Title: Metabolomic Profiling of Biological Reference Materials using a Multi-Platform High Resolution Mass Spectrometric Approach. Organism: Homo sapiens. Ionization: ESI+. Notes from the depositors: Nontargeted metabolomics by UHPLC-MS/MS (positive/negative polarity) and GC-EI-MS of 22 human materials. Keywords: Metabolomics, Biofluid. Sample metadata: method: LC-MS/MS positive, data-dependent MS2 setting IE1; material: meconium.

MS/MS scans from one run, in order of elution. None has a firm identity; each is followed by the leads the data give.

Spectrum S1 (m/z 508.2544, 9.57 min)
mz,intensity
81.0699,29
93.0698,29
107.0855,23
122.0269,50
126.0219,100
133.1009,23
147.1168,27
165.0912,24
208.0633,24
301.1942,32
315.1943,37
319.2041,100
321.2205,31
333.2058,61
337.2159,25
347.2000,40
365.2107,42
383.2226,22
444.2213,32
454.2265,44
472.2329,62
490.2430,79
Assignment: Neutral losses: H2O to 490.2430, 2 H2O to 472.2329. Small ions: 165.0912 C10H13O2+, 147.1168 C11H15+, 133.1009 C10H13+, 107.0855 C8H11+, 93.0698 C7H9+, 81.0699 C6H9+.

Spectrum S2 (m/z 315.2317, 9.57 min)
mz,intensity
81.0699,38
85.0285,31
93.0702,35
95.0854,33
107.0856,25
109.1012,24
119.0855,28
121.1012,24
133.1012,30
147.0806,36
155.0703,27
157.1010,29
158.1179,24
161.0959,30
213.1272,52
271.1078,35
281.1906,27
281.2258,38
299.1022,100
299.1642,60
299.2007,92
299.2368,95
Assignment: Best ion formula, uncertain: C21H31O2+. Confidence 0.86.
Structure candidates, most likely first: Alfaxalone, CC(=O)C1CCC2C3CCC4CC(O)CCC4(C)C3C(=O)CC12C as [M+H-H2O]+, p=0.11; 17alpha-hydroxypregnenolone, CC(=O)C1(O)CCC2C3CC=C4CC(O)CCC4(C)C3CCC21C as [M+H-H2O]+, p=0.08; 16-Dehydropregnenolone, CC(=O)C1=CCC2C3CC=C4CC(O)CCC4(C)C3CCC12C as [M+H]+, p=0.07; none of these, p=0.74
Peak formulas, by exact mass: 81.0699 C6H9+; 85.0285 C4H5O2+; 93.0702 C7H9+; 95.0854 C7H11+; 107.0856 C8H11+; 109.1012 C8H13+; 119.0855 C9H11+; 121.1012 C9H13+; 133.1012 C10H13+; 147.0806 C10H11O+; 157.1010 C12H13+; 161.0959 C11H13O+; 213.1272 C15H17O+; 281.1906 C20H25O+ loss of CH6O; 299.2007 C20H27O2+ loss of CH4

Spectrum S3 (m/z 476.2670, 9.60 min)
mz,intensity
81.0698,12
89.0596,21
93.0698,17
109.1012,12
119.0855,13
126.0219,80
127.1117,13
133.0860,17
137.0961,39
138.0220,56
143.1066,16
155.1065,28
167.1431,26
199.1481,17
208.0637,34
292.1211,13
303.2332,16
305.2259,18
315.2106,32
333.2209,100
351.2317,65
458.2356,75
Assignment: Small ions: 167.1431 C11H19O+, 155.1065 C9H15O2+, 143.1066 C8H15O2+, 137.0961 C9H13O+, 133.0860 C6H13O3+, 127.1117 C8H15O+, 119.0855 C9H11+, 109.1012 C8H13+, 93.0698 C7H9+, 89.0596 C4H9O2+, 81.0698 C6H9+. Commonly read as 133.0860 (polyethylene glycol unit), 89.0596 (polyethylene glycol unit), though other structures fit.

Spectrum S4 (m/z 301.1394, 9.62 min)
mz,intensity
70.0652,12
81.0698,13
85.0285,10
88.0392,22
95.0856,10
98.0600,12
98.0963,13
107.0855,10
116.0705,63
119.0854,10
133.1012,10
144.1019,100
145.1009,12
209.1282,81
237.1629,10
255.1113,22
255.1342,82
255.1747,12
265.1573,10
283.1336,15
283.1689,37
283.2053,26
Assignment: Ion C13H21N2O6+, likely [M+H]+ of C13H20N2O6; structure open. Confidence 0.83.
Peak formulas, by exact mass: 70.0652 C4H8N+; 81.0698 C6H9+; 85.0285 C4H5O2+; 88.0392 C3H6NO2+; 95.0856 C7H11+; 98.0600 C5H8NO+; 98.0963 C6H12N+; 107.0855 C8H11+; 116.0705 C5H10NO2+; 119.0854 C9H11+; 133.1012 C10H13+; 144.1019 C7H14NO2+; 145.1009 C11H13+; 209.1282 C11H17N2O2+ loss of C2H4O4; 255.1342 C12H19N2O4+ loss of CH2O2

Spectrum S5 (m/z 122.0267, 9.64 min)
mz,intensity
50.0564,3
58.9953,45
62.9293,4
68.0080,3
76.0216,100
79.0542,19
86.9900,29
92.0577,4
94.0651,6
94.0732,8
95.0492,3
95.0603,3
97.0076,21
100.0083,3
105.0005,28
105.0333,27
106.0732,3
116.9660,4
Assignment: Neutral losses: NH3 to 105.0005, H2O + NH3 to 86.9900, CH2O2 to 76.0216. Ranked ion formulas (unconfirmed): C3H8NO2S+ (43% of fragment height). The first would be C3H7NO2S as [M+H]+. Assuming C3H8NO2S+: fragments: 105.0005 C3H5O2S+, 86.9900 C3H3OS+, 76.0216 C2H6NS+, 58.9953 C2H3S+. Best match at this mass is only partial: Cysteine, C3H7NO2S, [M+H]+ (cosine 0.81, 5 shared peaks).

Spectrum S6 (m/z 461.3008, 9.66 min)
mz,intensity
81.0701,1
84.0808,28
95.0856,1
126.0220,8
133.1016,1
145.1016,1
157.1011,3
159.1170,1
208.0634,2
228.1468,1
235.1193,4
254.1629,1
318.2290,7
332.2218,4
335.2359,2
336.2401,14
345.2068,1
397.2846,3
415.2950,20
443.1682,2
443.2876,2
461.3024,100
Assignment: Best ion formula, uncertain: C26H41N2O5+. This scan alone may not settle the call. Confidence 0.76.
Peak formulas, by exact mass: 81.0701 C6H9+; 84.0808 C5H10N+; 95.0856 C7H11+; 133.1016 C10H13+; 145.1016 C11H13+; 157.1011 C12H13+; 159.1170 C12H15+; 235.1193 C13H17NO3+•; 318.2290 C19H30N2O2+•; 332.2218 C20H30NO3+; 335.2359 C24H31O+; 336.2401 C19H32N2O3+•; 345.2068 C21H29O4+; 397.2846 C25H37N2O2+ loss of CH2O2 + H2O; 415.2950 C25H39N2O3+ loss of CH2O2; 461.3024 C26H41N2O5+ (precursor)

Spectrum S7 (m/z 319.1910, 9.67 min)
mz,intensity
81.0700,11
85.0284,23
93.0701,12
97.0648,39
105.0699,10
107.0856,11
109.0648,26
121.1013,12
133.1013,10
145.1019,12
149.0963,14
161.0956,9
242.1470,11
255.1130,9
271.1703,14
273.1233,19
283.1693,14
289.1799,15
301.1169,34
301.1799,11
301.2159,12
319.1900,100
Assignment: Best ion formula, uncertain: C19H27O4+. Confidence 0.59.
Structure candidates for C19H26O4 [M+H]+, most likely first: CC12CCC3C(CC(=O)C4(O)CC(=O)CCC34C)C1CCC2=O, p=0.04; CC12CCC3C(C(O)CC4=CC(=O)CCC43C)C1CCC(=O)O2, p=0.03; CC12CCC3C(CCC4=CC(=O)CCC43C)C1CC(O)C(=O)O2, p=0.03; none of these, p=0.90
Peak formulas, by exact mass: 81.0700 C6H9+; 85.0284 C4H5O2+; 93.0701 C7H9+; 97.0648 C6H9O+; 105.0699 C8H9+; 107.0856 C8H11+; 109.0648 C7H9O+; 121.1013 C9H13+; 133.1013 C10H13+; 145.1019 C11H13+; 149.0963 C10H13O+; 161.0956 C11H13O+; 283.1693 C19H23O2+ loss of 2 H2O; 289.1799 C18H25O3+ loss of CH2O; 301.1799 C19H25O3+ loss of H2O; 319.1900 C19H27O4+ (precursor)

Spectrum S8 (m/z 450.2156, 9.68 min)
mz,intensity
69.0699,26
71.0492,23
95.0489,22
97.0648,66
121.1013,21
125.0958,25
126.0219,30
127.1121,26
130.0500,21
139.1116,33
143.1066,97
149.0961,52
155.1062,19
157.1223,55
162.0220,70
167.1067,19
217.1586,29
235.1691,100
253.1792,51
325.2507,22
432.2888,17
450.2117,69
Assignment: Small ions: 167.1067 C10H15O2+, 157.1223 C9H17O2+, 155.1062 C9H15O2+, 149.0961 C10H13O+, 143.1066 C8H15O2+, 139.1116 C9H15O+, 130.0500 C5H8NO3+, 127.1121 C8H15O+, 125.0958 C8H13O+, 121.1013 C9H13+, 97.0648 C6H9O+, 95.0489 C6H7O+, 71.0492 C4H7O+, 69.0699 C5H9+. Ranked ion formulas (unconfirmed): C20H36NO8S+ (96% of fragment height).

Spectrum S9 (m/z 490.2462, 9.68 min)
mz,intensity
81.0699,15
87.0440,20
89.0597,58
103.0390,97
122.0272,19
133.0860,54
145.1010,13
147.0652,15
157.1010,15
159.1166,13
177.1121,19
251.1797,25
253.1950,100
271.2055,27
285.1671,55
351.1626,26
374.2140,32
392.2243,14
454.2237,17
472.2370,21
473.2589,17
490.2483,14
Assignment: Best ion formula, uncertain: C23H40NO8S+. Confidence 0.59.
Peak formulas, by exact mass: 81.0699 C6H9+; 87.0440 C4H7O2+; 89.0597 C4H9O2+; 103.0390 C4H7O3+; 122.0272 C3H8NO2S+; 133.0860 C6H13O3+; 145.1010 C11H13+; 147.0652 C6H11O4+; 157.1010 C12H13+; 159.1166 C12H15+; 177.1121 C8H17O4+; 251.1797 C19H23+; 253.1950 C19H25+; 271.2055 C19H27O+; 374.2140 C22H32NO2S+; 392.2243 C22H34NO3S+ loss of CH6O5; 472.2370 C23H38NO7S+ loss of H2O; 490.2483 C23H40NO8S+ (precursor)

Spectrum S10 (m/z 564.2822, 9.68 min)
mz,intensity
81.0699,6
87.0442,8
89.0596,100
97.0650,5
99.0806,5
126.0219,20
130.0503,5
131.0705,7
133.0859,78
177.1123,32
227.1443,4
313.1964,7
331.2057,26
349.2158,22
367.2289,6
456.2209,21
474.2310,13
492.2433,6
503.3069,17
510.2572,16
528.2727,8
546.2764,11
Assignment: Small ions: 133.0859 C6H13O3+, 131.0705 C6H11O3+, 130.0503 C5H8NO3+, 97.0650 C6H9O+, 89.0596 C4H9O2+, 87.0442 C4H7O2+, 81.0699 C6H9+. Commonly read as 133.0859 (polyethylene glycol unit), 89.0596 (polyethylene glycol unit), though other structures fit.

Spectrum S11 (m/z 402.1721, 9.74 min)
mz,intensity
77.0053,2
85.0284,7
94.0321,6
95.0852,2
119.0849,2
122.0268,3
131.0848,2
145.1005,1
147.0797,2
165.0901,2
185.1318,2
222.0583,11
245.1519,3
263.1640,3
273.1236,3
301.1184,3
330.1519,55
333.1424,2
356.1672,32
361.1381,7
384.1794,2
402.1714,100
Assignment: Neutral losses: CH2O2 to 356.1672. Small ions: 85.0284 C4H5O2+. Ranked ion formulas (unconfirmed): C22H28NO4S+ (67% of fragment height).

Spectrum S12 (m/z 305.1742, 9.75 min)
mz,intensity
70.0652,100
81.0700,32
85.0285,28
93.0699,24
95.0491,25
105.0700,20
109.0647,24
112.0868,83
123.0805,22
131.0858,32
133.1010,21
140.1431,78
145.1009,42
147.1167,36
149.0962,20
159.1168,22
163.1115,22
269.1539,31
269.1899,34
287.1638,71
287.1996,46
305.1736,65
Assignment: Neutral losses: H2O to 287.1638, 2 H2O to 269.1539, C6H10O4 to 159.1168. Small ions: 163.1115 C11H15O+, 159.1168 C12H15+, 149.0962 C10H13O+, 147.1167 C11H15+, 145.1009 C11H13+, 140.1431 C9H18N+, 133.1010 C10H13+, 131.0858 C10H11+, 123.0805 C8H11O+, 112.0868 C5H10N3+, 109.0647 C7H9O+, 105.0700 C8H9+, 95.0491 C6H7O+, 93.0699 C7H9+, 85.0285 C4H5O2+, 81.0700 C6H9+, 70.0652 C4H8N+. Commonly read as 70.0652 (proline immonium), though other structures fit.

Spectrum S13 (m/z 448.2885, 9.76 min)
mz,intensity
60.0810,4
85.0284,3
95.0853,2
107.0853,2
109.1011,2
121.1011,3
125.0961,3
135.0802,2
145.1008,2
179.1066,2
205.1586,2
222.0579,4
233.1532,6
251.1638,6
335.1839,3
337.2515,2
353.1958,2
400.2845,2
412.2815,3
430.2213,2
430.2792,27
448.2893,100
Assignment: Neutral losses: H2O to 430.2792. Small ions: 145.1008 C11H13+, 135.0802 C9H11O+, 125.0961 C8H13O+, 121.1011 C9H13+, 109.1011 C8H13+, 107.0853 C8H11+, 95.0853 C7H11+, 85.0284 C4H5O2+, 60.0810 C3H10N+.

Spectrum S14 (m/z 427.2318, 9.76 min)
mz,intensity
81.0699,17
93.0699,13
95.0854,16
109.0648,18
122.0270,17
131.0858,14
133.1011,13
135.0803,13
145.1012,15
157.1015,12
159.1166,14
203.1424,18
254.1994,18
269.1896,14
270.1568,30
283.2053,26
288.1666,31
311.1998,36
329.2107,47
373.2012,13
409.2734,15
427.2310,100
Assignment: Neutral losses: 3 H2O to 373.2012. Small ions: 159.1166 C12H15+, 157.1015 C12H13+, 145.1012 C11H13+, 135.0803 C9H11O+, 133.1011 C10H13+, 131.0858 C10H11+, 109.0648 C7H9O+, 95.0854 C7H11+, 93.0699 C7H9+, 81.0699 C6H9+.

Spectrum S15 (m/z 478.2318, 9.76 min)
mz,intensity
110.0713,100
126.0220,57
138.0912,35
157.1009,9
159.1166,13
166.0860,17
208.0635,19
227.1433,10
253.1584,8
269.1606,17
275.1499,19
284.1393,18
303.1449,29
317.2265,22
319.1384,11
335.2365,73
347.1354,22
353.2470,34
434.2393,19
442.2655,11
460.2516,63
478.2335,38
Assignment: Small ions: 159.1166 C12H15+, 157.1009 C12H13+, 138.0912 C8H12NO+, 110.0713 C5H8N3+. Commonly read as 110.0713 (histidine immonium), though other structures fit.

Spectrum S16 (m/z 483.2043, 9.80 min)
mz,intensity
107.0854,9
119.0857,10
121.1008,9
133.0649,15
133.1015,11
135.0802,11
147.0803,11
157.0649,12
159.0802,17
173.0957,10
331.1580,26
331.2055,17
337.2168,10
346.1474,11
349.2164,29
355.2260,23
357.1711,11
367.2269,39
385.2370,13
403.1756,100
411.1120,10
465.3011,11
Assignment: Small ions: 135.0802 C9H11O+, 133.1015 C10H13+, 121.1008 C9H13+, 119.0857 C9H11+, 107.0854 C8H11+.

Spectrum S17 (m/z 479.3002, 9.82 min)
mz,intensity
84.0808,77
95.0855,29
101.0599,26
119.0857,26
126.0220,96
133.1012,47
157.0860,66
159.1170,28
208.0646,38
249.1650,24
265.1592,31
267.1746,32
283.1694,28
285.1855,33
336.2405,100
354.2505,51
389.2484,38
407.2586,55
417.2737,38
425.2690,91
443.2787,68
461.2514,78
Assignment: Neutral losses: 2 H2O to 443.2787, 3 H2O to 425.2690. Small ions: 159.1170 C12H15+, 157.0860 C8H13O3+, 133.1012 C10H13+, 119.0857 C9H11+, 101.0599 C5H9O2+, 95.0855 C7H11+, 84.0808 C5H10N+. Commonly read as 84.0808 (lysine or pipecolate immonium), though other structures fit.

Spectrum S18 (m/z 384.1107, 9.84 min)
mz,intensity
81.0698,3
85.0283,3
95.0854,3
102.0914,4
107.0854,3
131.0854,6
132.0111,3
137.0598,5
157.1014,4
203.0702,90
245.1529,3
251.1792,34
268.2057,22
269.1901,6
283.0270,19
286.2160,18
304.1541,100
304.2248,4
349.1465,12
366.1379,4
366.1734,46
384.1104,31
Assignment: Neutral losses: SO3 to 304.1541. Small ions: 137.0598 C8H9O2+, 131.0854 C10H11+.

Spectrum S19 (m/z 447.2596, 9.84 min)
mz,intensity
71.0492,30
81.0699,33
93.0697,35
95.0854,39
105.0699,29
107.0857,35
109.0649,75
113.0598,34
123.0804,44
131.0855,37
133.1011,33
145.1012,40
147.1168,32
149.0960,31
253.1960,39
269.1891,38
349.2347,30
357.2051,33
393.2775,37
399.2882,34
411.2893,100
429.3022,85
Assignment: Small ions: 149.0960 C10H13O+, 147.1168 C11H15+, 145.1012 C11H13+, 133.1011 C10H13+, 131.0855 C10H11+, 123.0804 C8H11O+, 113.0598 C6H9O2+, 109.0649 C7H9O+, 107.0857 C8H11+, 105.0699 C8H9+, 95.0854 C7H11+, 93.0697 C7H9+, 81.0699 C6H9+, 71.0492 C4H7O+.

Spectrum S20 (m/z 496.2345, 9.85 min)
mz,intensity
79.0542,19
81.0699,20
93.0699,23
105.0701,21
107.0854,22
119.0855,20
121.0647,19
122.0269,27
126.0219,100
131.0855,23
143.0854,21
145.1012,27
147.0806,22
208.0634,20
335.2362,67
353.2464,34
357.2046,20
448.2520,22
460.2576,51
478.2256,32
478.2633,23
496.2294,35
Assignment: Neutral losses: HCl to 460.2576. Small ions: 145.1012 C11H13+, 143.0854 C11H11+, 131.0855 C10H11+, 121.0647 C8H9O+, 119.0855 C9H11+, 107.0854 C8H11+, 105.0701 C8H9+, 93.0699 C7H9+, 81.0699 C6H9+, 79.0542 C6H7+.

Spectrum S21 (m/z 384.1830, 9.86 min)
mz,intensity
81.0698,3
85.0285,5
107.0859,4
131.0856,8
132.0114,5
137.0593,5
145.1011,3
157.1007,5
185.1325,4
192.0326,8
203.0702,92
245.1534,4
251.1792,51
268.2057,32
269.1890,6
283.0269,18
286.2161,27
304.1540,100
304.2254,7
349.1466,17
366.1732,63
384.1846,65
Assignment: Neutral losses: H2O to 366.1732, H2O + NH3 to 349.1466. Small ions: 157.1007 C12H13+, 131.0856 C10H11+. Ranked ion formulas (unconfirmed): C19H30NO5S+ (73% of fragment height).

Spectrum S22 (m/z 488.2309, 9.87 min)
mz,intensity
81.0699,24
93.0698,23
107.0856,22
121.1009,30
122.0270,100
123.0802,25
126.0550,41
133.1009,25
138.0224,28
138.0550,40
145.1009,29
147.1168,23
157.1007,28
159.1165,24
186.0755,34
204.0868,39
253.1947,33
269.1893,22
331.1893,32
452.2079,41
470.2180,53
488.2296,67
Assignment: Best ion formula, uncertain: C23H38NO8S+. Confidence 0.57.
Peak formulas, by exact mass: 81.0699 C6H9+; 93.0698 C7H9+; 107.0856 C8H11+; 121.1009 C9H13+; 122.0270 C3H8NO2S+; 123.0802 C8H11O+; 126.0550 C6H8NO2+; 133.1009 C10H13+; 138.0224 C3H8NO3S+; 138.0550 C7H8NO2+; 145.1009 C11H13+; 147.1168 C11H15+; 157.1007 C12H13+; 159.1165 C12H15+; 186.0755 C8H12NO4+; 204.0868 C8H14NO5+; 253.1947 C19H25+; 269.1893 C19H25O+; 331.1893 C20H27O4+; 488.2296 C23H38NO8S+ (precursor)
